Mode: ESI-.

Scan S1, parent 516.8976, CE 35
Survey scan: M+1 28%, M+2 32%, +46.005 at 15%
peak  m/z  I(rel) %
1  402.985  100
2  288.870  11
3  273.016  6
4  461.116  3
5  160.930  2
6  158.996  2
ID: Likely inorganic or metal-containing ion. Confidence 0.65. RT = 10.0 min

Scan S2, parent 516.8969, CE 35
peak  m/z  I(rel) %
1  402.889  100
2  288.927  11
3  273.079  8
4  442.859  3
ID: Likely inorganic or metal-containing ion. Confidence 0.65. The spectrum may be mixed. RT = 10.0 min

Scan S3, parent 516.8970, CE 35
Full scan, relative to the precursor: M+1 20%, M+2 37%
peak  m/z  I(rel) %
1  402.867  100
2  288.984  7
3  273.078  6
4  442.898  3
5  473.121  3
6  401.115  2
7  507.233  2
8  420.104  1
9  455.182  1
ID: Likely inorganic or metal-containing ion. A better scan would help confirm this. Confidence 0.78. RT = 10.1 min

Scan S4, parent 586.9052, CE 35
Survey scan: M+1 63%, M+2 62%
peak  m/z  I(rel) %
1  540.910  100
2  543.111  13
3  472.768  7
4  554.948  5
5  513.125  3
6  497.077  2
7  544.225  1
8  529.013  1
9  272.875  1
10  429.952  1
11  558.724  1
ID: Likely inorganic or metal-containing ion. Confidence 0.65. RT = 10.1 min

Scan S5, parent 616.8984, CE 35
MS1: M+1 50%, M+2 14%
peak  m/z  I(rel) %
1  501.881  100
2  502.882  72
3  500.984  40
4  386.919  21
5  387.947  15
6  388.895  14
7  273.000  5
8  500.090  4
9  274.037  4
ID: Likely inorganic or metal-containing ion. Confidence 0.65. RT = 10.1 min

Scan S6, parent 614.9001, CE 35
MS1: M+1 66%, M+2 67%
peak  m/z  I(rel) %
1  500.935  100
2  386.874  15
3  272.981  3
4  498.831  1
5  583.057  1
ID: Likely inorganic or metal-containing ion. Confidence 0.65. RT = 10.1 min

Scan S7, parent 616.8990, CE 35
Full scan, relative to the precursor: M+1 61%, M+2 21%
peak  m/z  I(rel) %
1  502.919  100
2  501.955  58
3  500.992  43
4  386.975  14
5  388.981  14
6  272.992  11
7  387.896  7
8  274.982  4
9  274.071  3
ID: Likely inorganic or metal-containing ion. Confidence 0.65. RT = 10.1 min

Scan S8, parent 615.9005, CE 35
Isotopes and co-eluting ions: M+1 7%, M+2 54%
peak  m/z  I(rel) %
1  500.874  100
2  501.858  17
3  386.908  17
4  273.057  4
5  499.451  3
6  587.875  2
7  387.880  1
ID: Likely inorganic or metal-containing ion. Confidence 0.65. RT = 10.1 min

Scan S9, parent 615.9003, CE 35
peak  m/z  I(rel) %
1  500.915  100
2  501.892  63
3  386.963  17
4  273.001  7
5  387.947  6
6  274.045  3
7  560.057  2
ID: Likely inorganic or metal-containing ion. Confidence 0.65. RT = 10.2 min

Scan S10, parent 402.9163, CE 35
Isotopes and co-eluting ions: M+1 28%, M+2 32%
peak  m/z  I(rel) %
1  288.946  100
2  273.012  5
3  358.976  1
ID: Likely inorganic or metal-containing ion. A better scan would help confirm this. Confidence 0.78. RT = 10.2 min

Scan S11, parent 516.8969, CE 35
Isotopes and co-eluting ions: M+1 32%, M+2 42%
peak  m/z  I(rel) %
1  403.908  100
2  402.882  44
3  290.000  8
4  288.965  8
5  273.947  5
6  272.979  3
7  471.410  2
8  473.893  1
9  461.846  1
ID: Likely inorganic or metal-containing ion. Confidence 0.65. RT = 10.3 min

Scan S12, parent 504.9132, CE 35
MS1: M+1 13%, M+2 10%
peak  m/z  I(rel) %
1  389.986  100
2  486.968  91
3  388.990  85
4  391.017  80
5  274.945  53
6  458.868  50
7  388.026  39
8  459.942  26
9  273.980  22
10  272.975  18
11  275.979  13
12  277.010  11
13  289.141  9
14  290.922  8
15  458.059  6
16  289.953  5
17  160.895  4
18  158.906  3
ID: Likely inorganic or metal-containing ion. Confidence 0.65. RT = 10.3 min

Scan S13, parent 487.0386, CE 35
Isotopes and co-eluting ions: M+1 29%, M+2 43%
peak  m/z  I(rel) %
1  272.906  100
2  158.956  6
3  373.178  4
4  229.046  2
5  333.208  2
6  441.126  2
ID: Likely inorganic or metal-containing ion. Confidence 0.65. RT = 10.4 min

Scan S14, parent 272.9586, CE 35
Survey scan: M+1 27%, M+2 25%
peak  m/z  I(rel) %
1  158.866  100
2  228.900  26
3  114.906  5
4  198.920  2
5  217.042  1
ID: Likely inorganic or metal-containing ion. Confidence 0.65. RT = 10.4 min

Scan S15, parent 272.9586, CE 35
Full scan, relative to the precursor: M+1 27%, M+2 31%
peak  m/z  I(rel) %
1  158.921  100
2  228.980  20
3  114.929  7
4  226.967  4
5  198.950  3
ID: Likely inorganic or metal-containing ion. Confidence 0.65. RT = 10.5 min

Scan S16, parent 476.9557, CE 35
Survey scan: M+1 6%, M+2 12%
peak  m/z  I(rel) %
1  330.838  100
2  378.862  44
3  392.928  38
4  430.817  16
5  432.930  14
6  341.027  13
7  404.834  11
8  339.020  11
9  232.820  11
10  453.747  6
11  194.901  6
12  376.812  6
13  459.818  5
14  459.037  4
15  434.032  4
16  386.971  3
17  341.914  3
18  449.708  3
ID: Likely inorganic or metal-containing ion. Confidence 0.65. RT = 10.6 min

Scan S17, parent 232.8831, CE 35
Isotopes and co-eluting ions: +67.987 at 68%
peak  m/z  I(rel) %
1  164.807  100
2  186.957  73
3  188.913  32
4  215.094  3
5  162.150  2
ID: Likely inorganic or metal-containing ion. Confidence 0.65. RT = 10.6 min

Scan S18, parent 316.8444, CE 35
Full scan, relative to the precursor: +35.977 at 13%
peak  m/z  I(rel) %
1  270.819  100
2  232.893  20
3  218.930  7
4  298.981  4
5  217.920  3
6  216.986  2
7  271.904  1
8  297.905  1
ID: Likely inorganic or metal-containing ion. Confidence 0.80. RT = 10.6 min

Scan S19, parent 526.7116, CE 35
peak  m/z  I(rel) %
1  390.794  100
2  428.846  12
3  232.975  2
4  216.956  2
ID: Likely inorganic or metal-containing ion. Confidence 0.65. RT = 10.7 min

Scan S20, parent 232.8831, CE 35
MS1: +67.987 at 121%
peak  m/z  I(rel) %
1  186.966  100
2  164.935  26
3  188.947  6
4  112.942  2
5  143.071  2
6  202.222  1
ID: Likely inorganic or metal-containing ion. Confidence 0.65. RT = 10.7 min

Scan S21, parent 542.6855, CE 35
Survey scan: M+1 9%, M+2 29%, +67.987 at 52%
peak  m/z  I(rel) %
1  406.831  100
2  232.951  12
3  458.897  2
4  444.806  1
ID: Likely inorganic or metal-containing ion. Confidence 0.65. RT = 10.7 min

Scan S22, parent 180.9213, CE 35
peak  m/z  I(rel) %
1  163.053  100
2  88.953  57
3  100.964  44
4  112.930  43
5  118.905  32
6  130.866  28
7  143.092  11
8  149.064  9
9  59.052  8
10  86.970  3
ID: Likely inorganic or metal-containing ion. Confidence 0.65. The spectrum may be mixed. RT = 10.7 min

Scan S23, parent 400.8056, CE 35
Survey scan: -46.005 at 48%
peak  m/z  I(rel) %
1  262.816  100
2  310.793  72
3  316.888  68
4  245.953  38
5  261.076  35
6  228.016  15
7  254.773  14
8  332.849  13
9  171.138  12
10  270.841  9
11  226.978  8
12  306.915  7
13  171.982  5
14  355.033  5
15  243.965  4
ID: Likely inorganic or metal-containing ion. Confidence 0.65. RT = 10.7 min

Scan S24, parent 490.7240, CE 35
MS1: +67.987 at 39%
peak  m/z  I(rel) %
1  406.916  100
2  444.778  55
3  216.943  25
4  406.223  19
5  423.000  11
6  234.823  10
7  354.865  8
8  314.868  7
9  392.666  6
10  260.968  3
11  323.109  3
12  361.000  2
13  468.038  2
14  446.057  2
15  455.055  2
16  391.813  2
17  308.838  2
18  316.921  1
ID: Likely inorganic or metal-containing ion. Confidence 0.65. RT = 10.7 min

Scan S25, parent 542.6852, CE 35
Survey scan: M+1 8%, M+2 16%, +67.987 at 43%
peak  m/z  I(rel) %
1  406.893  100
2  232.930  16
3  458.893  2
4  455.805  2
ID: Likely inorganic or metal-containing ion. Confidence 0.65. RT = 10.7 min

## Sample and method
Listed for the study as a whole: Petroselinum crispum, blank sample
Instrument: LTQ-FT (Thermo Fisher Scientific)
Run details: tissue: root; treatment: cultivation shelf grown; cultivar: Paramount; organism: Petroselinum crispum
Dataset: LC-MS analysis of parsley
